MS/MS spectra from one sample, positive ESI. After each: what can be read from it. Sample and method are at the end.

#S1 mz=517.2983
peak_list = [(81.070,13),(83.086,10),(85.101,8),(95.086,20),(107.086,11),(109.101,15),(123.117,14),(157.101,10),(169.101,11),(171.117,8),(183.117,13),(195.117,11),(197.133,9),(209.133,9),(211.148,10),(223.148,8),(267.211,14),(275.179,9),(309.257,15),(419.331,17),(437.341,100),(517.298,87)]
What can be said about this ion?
Neutral losses: SO3 to 437.341. Formula candidates: C30H45O5S+ 0.84. If C30H45O5S+: assigned ions: 437.341 C30H45O2+, 419.331 C30H43O+, 309.257 C23H33+, 275.179 C21H23+, 267.211 C20H27+, 223.148 C17H19+, 211.148 C16H19+, 209.133 C16H17+, 197.133 C15H17+, 195.117 C15H15+, 183.117 C14H15+, 171.117 C13H15+, 169.101 C13H13+, 157.101 C12H13+, 123.117 C9H15+, 109.101 C8H13+, 107.086 C8H11+, 95.086 C7H11+, 85.101 C6H13+, 83.086 C6H11+, 81.070 C6H9+. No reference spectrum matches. Elutes at 17.4 min.

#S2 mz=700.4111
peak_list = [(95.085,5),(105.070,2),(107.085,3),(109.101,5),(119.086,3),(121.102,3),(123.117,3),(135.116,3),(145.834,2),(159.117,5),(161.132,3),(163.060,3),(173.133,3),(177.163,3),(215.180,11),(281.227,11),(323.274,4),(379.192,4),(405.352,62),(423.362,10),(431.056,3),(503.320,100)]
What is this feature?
Small ions: 159.117 C12H15+. Formula candidates: C45H54N3O4+ 0.09. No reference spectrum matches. Elutes at 17.1 min.

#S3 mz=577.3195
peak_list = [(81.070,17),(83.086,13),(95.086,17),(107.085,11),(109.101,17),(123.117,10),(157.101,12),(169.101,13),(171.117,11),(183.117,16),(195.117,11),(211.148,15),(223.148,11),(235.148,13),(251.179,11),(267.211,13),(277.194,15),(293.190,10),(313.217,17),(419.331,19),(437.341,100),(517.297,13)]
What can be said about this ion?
Neutral losses: C2H4O2 to 517.297. Small ions: 171.117 C13H15+, 169.101 C13H13+, 157.101 C12H13+, 123.117 C9H15+, 109.101 C8H13+, 107.085 C8H11+, 95.086 C7H11+, 83.086 C6H11+, 81.070 C6H9+. Formula candidates: C32H49O7S+ 0.10. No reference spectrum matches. Elutes at 17.4 min.

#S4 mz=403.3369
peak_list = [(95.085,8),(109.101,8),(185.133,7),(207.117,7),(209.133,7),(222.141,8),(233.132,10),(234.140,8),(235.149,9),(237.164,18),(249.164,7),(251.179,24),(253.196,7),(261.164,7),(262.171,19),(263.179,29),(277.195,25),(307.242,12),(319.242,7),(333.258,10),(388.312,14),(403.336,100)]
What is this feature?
Formula candidates: C30H43+ 0.89. If C30H43+: main product ions: 333.258 C25H33+, 319.242 C24H31+, 307.242 C23H31+, 277.195 C21H25+, 263.179 C20H23+, 261.164 C20H21+, 253.196 C19H25+, 251.179 C19H23+, 249.164 C19H21+, 237.164 C18H21+, 235.149 C18H19+, 233.132 C18H17+, 209.133 C16H17+, 207.117 C16H15+, 185.133 C14H17+, 109.101 C8H13+, 95.085 C7H11+. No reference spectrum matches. Elutes at 17.4 min.

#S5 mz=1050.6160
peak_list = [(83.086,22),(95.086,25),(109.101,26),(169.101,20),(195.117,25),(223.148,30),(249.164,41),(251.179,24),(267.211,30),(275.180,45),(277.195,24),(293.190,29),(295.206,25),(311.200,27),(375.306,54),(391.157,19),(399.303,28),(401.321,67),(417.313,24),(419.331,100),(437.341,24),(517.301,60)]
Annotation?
Small ions: 169.101 C13H13+, 109.101 C8H13+, 95.086 C7H11+, 83.086 C6H11+. No confident formula. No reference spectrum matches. Elutes at 17.4 min.

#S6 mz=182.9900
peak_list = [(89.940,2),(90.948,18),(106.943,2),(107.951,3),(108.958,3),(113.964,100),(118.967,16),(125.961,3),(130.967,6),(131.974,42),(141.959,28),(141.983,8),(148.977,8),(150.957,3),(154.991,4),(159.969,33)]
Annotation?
Reads as inorganic or metal-containing ion. Elutes at 17.2 min.

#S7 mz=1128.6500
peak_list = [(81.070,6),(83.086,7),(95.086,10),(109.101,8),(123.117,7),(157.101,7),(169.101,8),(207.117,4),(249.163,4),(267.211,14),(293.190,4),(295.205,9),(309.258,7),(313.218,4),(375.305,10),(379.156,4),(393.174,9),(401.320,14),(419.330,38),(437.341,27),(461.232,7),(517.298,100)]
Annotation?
Small ions: 169.101 C13H13+, 157.101 C12H13+, 123.117 C9H15+, 109.101 C8H13+, 95.086 C7H11+, 83.086 C6H11+, 81.070 C6H9+. No confident formula. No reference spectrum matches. Elutes at 17.5 min.

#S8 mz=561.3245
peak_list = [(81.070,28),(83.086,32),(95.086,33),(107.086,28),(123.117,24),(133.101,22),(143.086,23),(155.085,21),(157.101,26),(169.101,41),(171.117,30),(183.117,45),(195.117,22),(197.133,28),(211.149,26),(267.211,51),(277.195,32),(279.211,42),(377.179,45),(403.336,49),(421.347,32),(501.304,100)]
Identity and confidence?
Best ion formula, uncertain: C32H49O6S+. Elutes at 17.4 min.
Possible structures for C32H50O7S [M+H-H2O]+ (probability): C=C(CCC(C)C1CC=C2C3=C(C(O)C(OC(C)=O)C21C)C1(C)CCC(OS(=O)(=O)O)C(C)(C)C1CC3)C(C)C: 11% | something else: 89%
Annotated peaks: 81.070 C6H9+ | 83.086 C6H11+ | 95.086 C7H11+ | 107.086 C8H11+ | 123.117 C9H15+ | 133.101 C10H13+ | 143.086 C11H11+ | 155.085 C12H11+ | 157.101 C12H13+ | 169.101 C13H13+ | 171.117 C13H15+ | 183.117 C14H15+ | 195.117 C15H15+ | 197.133 C15H17+ | 211.149 C16H19+ | 267.211 C20H27+ | 277.195 C21H25+ | 279.211 C21H27+ | 377.179 C21H29O4S+ | 403.336 C30H43+ | 421.347 C30H45O+ | 501.304 C30H45O4S+

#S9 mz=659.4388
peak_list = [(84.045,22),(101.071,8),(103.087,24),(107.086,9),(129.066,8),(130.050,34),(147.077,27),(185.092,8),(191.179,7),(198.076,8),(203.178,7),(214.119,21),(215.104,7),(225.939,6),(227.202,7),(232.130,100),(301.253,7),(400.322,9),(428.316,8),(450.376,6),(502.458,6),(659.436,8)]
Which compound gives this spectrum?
C36H59N4O7+; most likely C36H58N4O7 as [M+H]+. No structure assigned. Elutes at 17.3 min.
Possible structures for C36H58N4O7 [M+H]+ (probability): Fusaristatin A, C=C1NC(=O)C(C)C(CCC(C)C(=O)C=CC(C)=CCCC(C)CCCCCC)OC(=O)C(CCC(N)=O)NC(=O)C(C)CNC1=O: 20% | something else: 80%
Annotated peaks: 84.045 C4H6NO+ | 101.071 C4H9N2O+ | 103.087 C4H11N2O+ | 107.086 C8H11+ | 129.066 C5H9N2O2+ | 130.050 C5H8NO3+ | 147.077 C5H11N2O3+ | 185.092 C8H13N2O3+ | 191.179 C14H23+ | 198.076 C9H12NO4+ | 214.119 C9H16N3O3+ | 232.130 C9H18N3O4+ | 301.253 C21H33O+ | 400.322 C26H42NO2+ | 428.316 C27H42NO3+ | 659.436 C36H59N4O7+ precursor

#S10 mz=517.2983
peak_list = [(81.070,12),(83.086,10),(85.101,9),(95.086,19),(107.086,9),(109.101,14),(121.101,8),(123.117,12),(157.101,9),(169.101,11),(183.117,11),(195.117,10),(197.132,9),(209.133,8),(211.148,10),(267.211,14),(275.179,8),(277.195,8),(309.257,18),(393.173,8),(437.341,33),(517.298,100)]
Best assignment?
Best ion formula, uncertain: C22H41N6O8+. This spectrum alone may not be enough to confirm it. Elutes at 17.5 min.
Annotated peaks: 81.070 C6H9+ | 83.086 C6H11+ | 85.101 C6H13+ | 95.086 C7H11+ | 107.086 C8H11+ | 109.101 C8H13+ | 121.101 C9H13+ | 123.117 C9H15+ | 157.101 C12H13+ | 169.101 C13H13+ | 183.117 C14H15+ | 195.117 C15H15+ | 197.132 C15H17+ | 209.133 C16H17+ | 211.148 C16H19+ | 393.173 C13H25N6O8+ | 517.298 C22H41N6O8+ precursor

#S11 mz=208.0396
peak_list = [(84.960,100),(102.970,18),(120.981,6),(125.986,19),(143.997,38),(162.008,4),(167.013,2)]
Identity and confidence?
Reads as calcium adduct ion (CaC7H10N3O2+). Elutes at 17.3 min.

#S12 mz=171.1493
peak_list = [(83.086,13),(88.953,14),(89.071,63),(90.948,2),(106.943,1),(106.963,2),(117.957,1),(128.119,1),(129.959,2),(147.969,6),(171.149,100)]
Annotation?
C9H19N2O+; most likely C9H18N2O as [M+H]+. No structure assigned. Elutes at 17.1 min.
Annotated peaks: 83.086 C6H11+ | 89.071 C3H9N2O+ | 171.149 C9H19N2O+ precursor

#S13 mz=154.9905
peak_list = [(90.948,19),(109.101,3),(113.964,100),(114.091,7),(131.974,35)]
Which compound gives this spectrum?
Reads as inorganic or metal-containing ion. Elutes at 17.1 min.

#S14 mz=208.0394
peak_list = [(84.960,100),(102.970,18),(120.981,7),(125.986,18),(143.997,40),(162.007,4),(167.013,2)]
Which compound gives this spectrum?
Reads as calcium adduct ion (CaC7H10N3O2+). Elutes at 17.1 min.

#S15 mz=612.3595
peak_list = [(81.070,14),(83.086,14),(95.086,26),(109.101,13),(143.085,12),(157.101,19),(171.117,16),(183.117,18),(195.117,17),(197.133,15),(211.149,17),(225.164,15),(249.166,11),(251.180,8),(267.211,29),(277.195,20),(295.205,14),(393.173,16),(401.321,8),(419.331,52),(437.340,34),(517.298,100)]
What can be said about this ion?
C32H54NO8S+; most likely C32H50O8S as [M+NH4]+. No structure assigned. Likely class: Steroids and steroid derivatives. Elutes at 17.5 min.
Possible structures for C32H50O8S [M+NH4]+ (probability): Integracide A, C=C(CCC(C)C1CC=C2C3=C(C(O)C(OC(C)=O)C21C)C1(C)CC(O)C(OS(=O)(=O)O)C(C)(C)C1CC3)C(C)C: 45% | CC(=O)OC=C(CCC(C)C1CC=C2C3=C(C(O)CC21C)C1(C)CC(O)C(OS(=O)(=O)O)C(C)(C)C1CC3)C(C)C: 6% | something else: 49%
Annotated peaks: 81.070 C6H9+ | 83.086 C6H11+ | 95.086 C7H11+ | 109.101 C8H13+ | 143.085 C11H11+ | 157.101 C12H13+ | 171.117 C13H15+ | 183.117 C14H15+ | 195.117 C15H15+ | 197.133 C15H17+ | 211.149 C16H19+ | 225.164 C17H21+ | 251.180 C19H23+ | 267.211 C20H27+ | 277.195 C21H25+ | 295.205 C21H27O+ | 393.173 C21H29O5S+ | 401.321 C30H41+ | 419.331 C30H43O+ | 437.340 C30H45O2+ | 517.298 C30H45O5S+

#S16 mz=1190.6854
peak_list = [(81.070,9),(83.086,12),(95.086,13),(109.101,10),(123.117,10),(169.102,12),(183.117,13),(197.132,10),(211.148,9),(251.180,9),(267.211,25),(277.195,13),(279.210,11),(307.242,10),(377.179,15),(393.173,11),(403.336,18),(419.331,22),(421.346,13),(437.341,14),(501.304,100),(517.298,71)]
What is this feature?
Small ions: 169.102 C13H13+, 123.117 C9H15+, 109.101 C8H13+, 95.086 C7H11+, 83.086 C6H11+, 81.070 C6H9+. No confident formula. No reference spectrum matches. Elutes at 17.4 min.

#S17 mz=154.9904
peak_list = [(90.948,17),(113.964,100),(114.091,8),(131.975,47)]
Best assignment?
Reads as inorganic or metal-containing ion. Elutes at 17.1 min.

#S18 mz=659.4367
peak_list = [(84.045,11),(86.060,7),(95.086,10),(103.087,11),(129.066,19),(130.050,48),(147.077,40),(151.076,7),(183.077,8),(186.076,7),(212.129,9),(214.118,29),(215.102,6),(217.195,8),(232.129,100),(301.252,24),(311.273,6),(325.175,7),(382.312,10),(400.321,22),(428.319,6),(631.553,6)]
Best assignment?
Tentatively Fusaristatin A, C=C1NC(=O)C(C)C(CCC(C)C(=O)C=CC(C)=CCCC(C)CCCCCC)OC(=O)C(CCC(N)=O)NC(=O)C(C)CNC1=O or a related isomer (C36H58N4O7, [M+H]+). Elutes at 17.2 min.
Possible structures for C36H58N4O7 [M+H]+ (probability): Fusaristatin A, C=C1NC(=O)C(C)C(CCC(C)C(=O)C=CC(C)=CCCC(C)CCCCCC)OC(=O)C(CCC(N)=O)NC(=O)C(C)CNC1=O: 21% | something else: 79%
Annotated peaks: 84.045 C4H6NO+ | 86.060 C4H8NO+ | 95.086 C7H11+ | 103.087 C4H11N2O+ | 129.066 C5H9N2O2+ | 130.050 C5H8NO3+ | 147.077 C5H11N2O3+ | 151.076 C9H11O2+ | 183.077 C8H11N2O3+ | 186.076 C8H12NO4+ | 212.129 C11H18NO3+ | 214.118 C9H16N3O3+ | 215.102 C9H15N2O4+ | 217.195 C16H25+ | 232.129 C9H18N3O4+ | 301.252 C21H33O+ | 311.273 C23H35+ | 382.312 C26H40NO+ | 400.321 C26H42NO2+

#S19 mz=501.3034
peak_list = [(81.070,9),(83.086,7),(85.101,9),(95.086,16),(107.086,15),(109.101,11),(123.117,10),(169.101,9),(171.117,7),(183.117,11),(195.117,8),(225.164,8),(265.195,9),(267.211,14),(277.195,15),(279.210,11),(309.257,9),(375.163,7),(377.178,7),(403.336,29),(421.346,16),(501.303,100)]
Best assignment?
Neutral losses: SO3 to 421.346. Small ions: 171.117 C13H15+, 169.101 C13H13+, 123.117 C9H15+, 109.101 C8H13+, 107.086 C8H11+, 95.086 C7H11+, 85.101 C6H13+, 83.086 C6H11+, 81.070 C6H9+. Formula candidates: C30H45O4S+ 0.36. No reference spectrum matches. Elutes at 17.4 min.

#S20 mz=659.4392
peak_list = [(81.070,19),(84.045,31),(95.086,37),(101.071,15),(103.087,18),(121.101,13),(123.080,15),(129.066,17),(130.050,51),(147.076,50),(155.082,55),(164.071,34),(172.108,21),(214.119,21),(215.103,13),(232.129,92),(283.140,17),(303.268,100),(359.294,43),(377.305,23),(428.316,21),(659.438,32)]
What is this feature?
Tentatively Fusaristatin A, C=C1NC(=O)C(C)C(CCC(C)C(=O)C=CC(C)=CCCC(C)CCCCCC)OC(=O)C(CCC(N)=O)NC(=O)C(C)CNC1=O or a related isomer (C36H58N4O7, [M+H]+). Elutes at 17.5 min.
Possible structures for C36H58N4O7 [M+H]+ (probability): Fusaristatin A, C=C1NC(=O)C(C)C(CCC(C)C(=O)C=CC(C)=CCCC(C)CCCCCC)OC(=O)C(CCC(N)=O)NC(=O)C(C)CNC1=O: 68% | something else: 32%
Annotated peaks: 81.070 C6H9+ | 84.045 C4H6NO+ | 95.086 C7H11+ | 101.071 C4H9N2O+ | 103.087 C4H11N2O+ | 121.101 C9H13+ | 123.080 C8H11O+ | 129.066 C5H9N2O2+ | 130.050 C5H8NO3+ | 147.076 C5H11N2O3+ | 155.082 C7H11N2O2+ | 164.071 C9H10NO2+ | 172.108 C7H14N3O2+ | 214.119 C9H16N3O3+ | 215.103 C9H15N2O4+ | 232.129 C9H18N3O4+ | 283.140 C12H19N4O4+ | 303.268 C21H35O+ | 359.294 C24H39O2+ | 377.305 C24H41O3+ | 428.316 C27H42NO3+ | 659.438 C36H59N4O7+ precursor

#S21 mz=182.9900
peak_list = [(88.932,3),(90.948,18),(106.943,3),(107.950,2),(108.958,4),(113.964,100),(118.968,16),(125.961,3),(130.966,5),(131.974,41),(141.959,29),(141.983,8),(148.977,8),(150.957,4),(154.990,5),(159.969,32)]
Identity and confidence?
Reads as inorganic or metal-containing ion. Elutes at 17.1 min.

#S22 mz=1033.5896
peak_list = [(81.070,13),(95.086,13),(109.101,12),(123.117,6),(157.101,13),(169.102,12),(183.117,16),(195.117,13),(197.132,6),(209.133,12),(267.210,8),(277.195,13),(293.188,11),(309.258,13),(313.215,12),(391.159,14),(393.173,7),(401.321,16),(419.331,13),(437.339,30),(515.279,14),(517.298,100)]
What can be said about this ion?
Possibly a dimer of the ion at 517.298. Small ions: 169.102 C13H13+, 157.101 C12H13+, 123.117 C9H15+, 109.101 C8H13+, 95.086 C7H11+, 81.070 C6H9+. No confident formula. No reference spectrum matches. Elutes at 17.4 min.

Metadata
Source: Fusarium culmorum
MS platform: Q-Exactive
Preparation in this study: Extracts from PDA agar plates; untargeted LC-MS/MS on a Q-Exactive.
Medium: PDA agar
Treatment: monoculture
Dataset: Fusarium - Serratia Interaction
MassIVE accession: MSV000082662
